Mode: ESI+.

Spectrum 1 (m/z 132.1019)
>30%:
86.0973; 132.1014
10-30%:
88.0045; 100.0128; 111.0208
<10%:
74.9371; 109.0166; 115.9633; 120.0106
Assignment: C6H14NO2+; most likely C6H13NO2 as [M+H]+. No structure assigned. Likely class: Carboxylic acids and derivatives. (p = 0.90). Retention time: 672 s.
Assigned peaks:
132.1014 = C6H14NO2+ (precursor)
86.0973 = C5H12N+ (loss of CH2O2)
Possible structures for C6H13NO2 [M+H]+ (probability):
Leucine, CC(C)CC(N)C(=O)O (11%)
Isoleucine, CCC(C)C(N)C(=O)O (4%)
not listed (85%)

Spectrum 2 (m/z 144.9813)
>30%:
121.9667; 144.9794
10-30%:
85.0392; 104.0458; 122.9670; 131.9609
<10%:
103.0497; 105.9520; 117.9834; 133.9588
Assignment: Reads as inorganic or metal-containing ion. (p = 0.80). Retention time: 672 s.

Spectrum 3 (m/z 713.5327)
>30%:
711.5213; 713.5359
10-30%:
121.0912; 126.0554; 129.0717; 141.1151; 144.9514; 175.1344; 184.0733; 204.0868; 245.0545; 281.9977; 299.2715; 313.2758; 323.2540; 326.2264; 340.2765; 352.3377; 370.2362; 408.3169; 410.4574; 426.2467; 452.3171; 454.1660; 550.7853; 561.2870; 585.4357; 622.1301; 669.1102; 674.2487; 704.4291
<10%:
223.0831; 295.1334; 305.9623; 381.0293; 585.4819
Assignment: Fragments with one fitting formula: 126.0554 C6H8NO2+. Formula: undetermined. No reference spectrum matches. Retention time: 673 s.

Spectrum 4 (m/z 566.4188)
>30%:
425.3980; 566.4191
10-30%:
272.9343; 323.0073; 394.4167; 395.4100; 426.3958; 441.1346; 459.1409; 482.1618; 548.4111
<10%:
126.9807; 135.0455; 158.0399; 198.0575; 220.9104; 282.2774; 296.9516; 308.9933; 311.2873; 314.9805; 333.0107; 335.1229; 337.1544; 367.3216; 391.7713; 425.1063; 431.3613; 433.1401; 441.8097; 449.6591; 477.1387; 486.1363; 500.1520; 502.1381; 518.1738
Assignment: Best ion formula, uncertain: C29H61NO7P+. This scan alone may not settle the call. Retention time: 675 s.

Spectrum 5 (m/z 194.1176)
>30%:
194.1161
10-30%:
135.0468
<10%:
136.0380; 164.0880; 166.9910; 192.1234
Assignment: Best ion formula, uncertain: C11H16NO2+. Retention time: 677 s.

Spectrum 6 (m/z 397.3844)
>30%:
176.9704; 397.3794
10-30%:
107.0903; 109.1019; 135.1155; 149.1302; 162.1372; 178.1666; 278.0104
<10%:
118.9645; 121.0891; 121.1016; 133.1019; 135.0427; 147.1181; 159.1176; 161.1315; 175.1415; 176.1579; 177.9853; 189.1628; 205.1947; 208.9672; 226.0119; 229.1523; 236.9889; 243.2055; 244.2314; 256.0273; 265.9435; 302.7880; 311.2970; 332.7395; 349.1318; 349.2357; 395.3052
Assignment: Best ion formula, uncertain: C29H49+. This scan alone may not settle the call. Retention time: 683 s.

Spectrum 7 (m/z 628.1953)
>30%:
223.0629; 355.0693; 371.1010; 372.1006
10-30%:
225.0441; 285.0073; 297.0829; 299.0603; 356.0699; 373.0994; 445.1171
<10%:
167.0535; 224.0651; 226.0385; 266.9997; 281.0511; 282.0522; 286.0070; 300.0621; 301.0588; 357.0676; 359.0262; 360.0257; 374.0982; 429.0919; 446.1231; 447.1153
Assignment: Reads as siloxane background ion. (p = 0.95). Retention time: 684 s.

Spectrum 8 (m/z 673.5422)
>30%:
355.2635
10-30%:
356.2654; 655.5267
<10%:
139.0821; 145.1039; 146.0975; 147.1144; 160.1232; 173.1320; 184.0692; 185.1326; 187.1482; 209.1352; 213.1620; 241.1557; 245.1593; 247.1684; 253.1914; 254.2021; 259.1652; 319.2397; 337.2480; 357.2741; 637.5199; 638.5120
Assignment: [M+H]+ of C42H72O6; a weak lead is CCCCCCCCC=CCCCCCCCC(=O)OC1CCC2(C)C(C1)CC(O)C1C2CC(O)C2(C)C(C(C)CCC(=O)O)CCC12 or something close to it. Likely class: Steroids and steroid derivatives. This scan alone may not settle the call. (p = 0.69). Retention time: 690 s.
Assigned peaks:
655.5267 = C42H71O5+ (loss of H2O)
637.5199 = C42H69O4+ (loss of 2 H2O)
355.2635 = C24H35O2+
187.1482 = C14H19+
173.1320 = C13H17+
Possible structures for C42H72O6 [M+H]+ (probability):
CCCCCCCCC=CCCCCCCCC(=O)OC1CCC2(C)C(C1)CC(O)C1C2CC(O)C2(C)C(C(C)CCC(=O)O)CCC12 (32%)
not listed (68%)

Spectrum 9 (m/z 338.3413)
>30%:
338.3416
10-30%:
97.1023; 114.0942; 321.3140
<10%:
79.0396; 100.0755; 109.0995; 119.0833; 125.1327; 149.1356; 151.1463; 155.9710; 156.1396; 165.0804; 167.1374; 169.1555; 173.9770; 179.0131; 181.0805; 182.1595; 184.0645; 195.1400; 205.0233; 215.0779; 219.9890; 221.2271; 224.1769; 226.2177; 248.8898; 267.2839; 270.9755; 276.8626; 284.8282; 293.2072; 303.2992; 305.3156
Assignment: Best ion formula, uncertain: C22H44NO+. Retention time: 692 s.

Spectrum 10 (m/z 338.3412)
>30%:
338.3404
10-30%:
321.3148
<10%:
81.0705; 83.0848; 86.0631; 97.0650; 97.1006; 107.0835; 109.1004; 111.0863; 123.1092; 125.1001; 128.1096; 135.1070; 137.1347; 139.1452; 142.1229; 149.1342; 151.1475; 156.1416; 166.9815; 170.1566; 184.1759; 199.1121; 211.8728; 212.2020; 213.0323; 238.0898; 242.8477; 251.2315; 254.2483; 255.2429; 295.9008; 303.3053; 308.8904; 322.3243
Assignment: Likely the lipid FA 22:1 amide (C22H43NO, [M+H]+). Retention time: 695 s.

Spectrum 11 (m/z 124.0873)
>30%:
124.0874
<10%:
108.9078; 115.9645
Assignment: The ion is C6H10N3+. This scan alone may not settle the call. Retention time: 697 s.

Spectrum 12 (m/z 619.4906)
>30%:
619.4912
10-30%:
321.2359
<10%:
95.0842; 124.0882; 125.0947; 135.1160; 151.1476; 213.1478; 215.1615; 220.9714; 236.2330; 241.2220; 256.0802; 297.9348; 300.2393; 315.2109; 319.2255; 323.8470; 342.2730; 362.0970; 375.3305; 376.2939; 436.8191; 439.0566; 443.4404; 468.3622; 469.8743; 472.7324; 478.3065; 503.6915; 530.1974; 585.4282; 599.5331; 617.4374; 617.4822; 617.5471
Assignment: Best ion formula, uncertain: C38H67O6+. This scan alone may not settle the call. Retention time: 700 s.

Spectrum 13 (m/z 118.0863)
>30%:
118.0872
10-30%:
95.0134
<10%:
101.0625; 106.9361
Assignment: The ion is C5H12NO2+. Retention time: 703 s.

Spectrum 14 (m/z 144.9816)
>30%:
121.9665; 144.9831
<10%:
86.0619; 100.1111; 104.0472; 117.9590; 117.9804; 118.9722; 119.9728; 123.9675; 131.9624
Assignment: Reads as inorganic or metal-containing ion. (p = 0.80). Retention time: 703 s.

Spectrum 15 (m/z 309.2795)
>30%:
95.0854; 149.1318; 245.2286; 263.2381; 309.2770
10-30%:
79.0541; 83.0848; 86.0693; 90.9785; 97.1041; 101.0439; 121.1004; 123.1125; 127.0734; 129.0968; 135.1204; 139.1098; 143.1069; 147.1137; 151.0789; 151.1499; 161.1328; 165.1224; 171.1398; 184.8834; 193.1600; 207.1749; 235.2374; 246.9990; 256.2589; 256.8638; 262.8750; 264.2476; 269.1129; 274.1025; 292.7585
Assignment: Best ion formula, uncertain: C20H37O2+. Retention time: 703 s.

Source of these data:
Organism: Mus musculus
Instrument: maXis
Study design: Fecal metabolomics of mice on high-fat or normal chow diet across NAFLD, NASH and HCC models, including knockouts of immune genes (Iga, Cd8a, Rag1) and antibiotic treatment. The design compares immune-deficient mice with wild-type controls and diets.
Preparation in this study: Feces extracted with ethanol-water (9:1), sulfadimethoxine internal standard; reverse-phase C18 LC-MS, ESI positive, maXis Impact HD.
Material: feces
Genotype: wild type
Treatment: normal chow diet
Antibiotics: none
Strain: C57Bl/6
Method: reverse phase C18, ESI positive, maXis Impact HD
Extract: ethanol-water (9:1)
Time: 6 months
Study: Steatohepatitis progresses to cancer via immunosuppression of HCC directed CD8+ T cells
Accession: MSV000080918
